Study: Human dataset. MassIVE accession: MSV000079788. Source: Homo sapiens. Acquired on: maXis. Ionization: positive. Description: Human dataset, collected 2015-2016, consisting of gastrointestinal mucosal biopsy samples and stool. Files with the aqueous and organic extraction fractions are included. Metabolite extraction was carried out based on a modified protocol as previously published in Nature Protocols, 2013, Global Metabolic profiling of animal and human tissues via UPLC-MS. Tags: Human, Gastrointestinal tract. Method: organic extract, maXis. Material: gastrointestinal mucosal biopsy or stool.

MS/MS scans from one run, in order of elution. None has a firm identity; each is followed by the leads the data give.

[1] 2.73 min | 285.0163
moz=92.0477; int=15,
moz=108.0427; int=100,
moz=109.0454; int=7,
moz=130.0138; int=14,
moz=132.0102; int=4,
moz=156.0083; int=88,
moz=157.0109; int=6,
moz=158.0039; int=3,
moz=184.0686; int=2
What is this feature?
Tentative formulas, best first: C10H9N2O6S+ (80% of fragment height). Top candidate: [M+H]+ of C10H8N2O6S. If C10H9N2O6S+: main product ions: 130.0138 C4H4NO4+, 108.0427 C6H6NO+. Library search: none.

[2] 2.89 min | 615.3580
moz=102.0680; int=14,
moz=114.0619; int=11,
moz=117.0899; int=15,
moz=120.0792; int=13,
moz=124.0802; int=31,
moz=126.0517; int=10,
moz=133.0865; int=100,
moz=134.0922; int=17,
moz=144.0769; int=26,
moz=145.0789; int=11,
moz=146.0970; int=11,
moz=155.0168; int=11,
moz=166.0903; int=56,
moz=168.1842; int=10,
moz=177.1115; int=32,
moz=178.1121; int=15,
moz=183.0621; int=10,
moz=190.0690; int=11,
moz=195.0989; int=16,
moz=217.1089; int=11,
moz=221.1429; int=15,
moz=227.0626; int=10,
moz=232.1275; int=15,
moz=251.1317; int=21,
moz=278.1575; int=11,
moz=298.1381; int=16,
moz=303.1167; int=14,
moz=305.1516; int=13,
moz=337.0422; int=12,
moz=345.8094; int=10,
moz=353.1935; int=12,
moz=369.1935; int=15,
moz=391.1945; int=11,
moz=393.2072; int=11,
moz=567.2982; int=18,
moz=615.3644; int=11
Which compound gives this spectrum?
By mass alone: 146.0970 C10H12N+. Formula: undetermined. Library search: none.

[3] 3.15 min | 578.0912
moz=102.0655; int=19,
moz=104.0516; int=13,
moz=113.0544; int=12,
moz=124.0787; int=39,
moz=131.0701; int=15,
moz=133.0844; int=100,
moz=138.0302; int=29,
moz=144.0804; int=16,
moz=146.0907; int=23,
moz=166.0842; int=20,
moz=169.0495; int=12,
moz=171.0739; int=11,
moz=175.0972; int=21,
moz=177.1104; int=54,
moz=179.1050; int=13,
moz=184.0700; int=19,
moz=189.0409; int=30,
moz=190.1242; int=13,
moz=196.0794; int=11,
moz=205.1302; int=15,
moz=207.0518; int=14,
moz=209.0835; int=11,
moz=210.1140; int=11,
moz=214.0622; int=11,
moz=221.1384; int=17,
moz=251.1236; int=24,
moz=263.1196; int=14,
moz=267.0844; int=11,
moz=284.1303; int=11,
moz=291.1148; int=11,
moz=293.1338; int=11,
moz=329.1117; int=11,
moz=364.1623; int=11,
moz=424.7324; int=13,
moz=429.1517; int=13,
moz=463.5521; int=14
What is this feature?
By mass alone: 146.0907 C5H12N3O2+, 144.0804 C10H10N+. Formula: undetermined. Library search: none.

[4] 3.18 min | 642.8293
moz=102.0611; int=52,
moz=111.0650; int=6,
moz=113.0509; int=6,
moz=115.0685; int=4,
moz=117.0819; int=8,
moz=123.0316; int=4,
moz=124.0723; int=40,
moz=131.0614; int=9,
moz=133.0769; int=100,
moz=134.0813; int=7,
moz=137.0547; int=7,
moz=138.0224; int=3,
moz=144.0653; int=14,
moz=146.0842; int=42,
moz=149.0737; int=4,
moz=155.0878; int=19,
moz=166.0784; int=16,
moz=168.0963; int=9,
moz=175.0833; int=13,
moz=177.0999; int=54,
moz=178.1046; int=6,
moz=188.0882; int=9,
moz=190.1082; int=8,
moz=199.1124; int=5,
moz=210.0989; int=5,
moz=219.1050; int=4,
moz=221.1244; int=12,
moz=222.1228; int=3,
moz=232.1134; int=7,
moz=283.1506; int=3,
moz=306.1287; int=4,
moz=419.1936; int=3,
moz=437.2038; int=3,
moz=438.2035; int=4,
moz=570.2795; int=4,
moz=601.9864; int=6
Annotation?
By mass alone: 144.0653 C6H10NO3+, 111.0650 C4H7N4+. Formula: undetermined. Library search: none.

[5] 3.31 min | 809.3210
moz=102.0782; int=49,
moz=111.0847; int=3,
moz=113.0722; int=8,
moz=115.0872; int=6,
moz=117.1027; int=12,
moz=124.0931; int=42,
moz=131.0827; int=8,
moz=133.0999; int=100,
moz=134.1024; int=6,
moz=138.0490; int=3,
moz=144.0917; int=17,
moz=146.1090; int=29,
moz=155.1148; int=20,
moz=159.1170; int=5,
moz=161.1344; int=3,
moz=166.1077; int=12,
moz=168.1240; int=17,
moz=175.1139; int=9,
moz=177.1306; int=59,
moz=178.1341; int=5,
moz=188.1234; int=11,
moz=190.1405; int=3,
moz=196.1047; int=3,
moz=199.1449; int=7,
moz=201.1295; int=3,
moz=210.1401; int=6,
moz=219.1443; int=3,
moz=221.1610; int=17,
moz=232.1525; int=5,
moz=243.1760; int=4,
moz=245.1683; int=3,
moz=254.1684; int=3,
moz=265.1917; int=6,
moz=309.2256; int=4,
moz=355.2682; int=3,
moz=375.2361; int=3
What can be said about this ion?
By mass alone: 117.1027 C5H13N2O+, 115.0872 C5H11N2O+. Formula: undetermined. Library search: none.

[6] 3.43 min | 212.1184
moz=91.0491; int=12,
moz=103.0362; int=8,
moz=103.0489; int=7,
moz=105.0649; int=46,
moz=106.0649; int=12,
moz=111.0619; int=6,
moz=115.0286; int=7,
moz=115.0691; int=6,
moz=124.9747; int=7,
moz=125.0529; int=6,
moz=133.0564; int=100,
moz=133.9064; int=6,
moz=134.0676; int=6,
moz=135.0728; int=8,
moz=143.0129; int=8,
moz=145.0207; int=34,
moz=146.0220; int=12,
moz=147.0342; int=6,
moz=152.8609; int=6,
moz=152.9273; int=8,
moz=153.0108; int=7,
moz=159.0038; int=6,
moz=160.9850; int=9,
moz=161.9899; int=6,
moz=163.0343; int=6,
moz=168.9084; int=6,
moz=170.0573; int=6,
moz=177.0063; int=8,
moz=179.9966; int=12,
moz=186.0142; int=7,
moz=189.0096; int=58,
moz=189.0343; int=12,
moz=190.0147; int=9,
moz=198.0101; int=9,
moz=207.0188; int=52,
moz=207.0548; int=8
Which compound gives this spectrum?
By mass alone: 106.0649 C7H8N+, 105.0649 C3H9N2O2+. Formula: undetermined. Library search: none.

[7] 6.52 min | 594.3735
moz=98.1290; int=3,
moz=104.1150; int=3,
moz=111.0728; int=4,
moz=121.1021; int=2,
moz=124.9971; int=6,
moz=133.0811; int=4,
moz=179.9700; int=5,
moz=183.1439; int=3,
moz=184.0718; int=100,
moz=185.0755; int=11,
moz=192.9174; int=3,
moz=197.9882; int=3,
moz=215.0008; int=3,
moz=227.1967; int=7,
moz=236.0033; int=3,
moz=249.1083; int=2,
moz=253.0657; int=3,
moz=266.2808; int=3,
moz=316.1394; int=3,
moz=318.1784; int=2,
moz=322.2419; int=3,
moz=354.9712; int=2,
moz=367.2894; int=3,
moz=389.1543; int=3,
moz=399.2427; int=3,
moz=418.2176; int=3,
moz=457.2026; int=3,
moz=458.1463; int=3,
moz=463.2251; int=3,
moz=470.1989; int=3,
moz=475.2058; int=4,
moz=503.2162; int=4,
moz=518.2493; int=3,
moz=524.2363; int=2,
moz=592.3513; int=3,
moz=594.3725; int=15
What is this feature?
Tentatively the lipid PC 21:1;O (C29H56NO9P, [M+H]+).
Assigned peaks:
  594.3725: C29H57NO9P+ precursor
  179.9700: C3H3NO6P+

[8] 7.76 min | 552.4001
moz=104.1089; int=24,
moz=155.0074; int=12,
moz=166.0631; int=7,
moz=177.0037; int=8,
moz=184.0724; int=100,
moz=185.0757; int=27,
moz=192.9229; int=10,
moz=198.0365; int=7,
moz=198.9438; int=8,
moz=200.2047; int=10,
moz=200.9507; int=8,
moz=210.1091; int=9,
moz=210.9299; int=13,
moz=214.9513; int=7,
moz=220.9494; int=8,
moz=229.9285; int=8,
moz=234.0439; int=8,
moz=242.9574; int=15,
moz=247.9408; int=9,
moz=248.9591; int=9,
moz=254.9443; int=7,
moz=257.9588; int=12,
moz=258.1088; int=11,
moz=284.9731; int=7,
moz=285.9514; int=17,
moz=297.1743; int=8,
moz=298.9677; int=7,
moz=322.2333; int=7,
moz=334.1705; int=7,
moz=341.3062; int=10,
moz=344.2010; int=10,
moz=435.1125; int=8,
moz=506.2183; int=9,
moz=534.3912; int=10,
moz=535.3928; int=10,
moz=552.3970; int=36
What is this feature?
C28H59NO7P+; most likely C28H58NO7P as [M+H]+. No structure assigned.
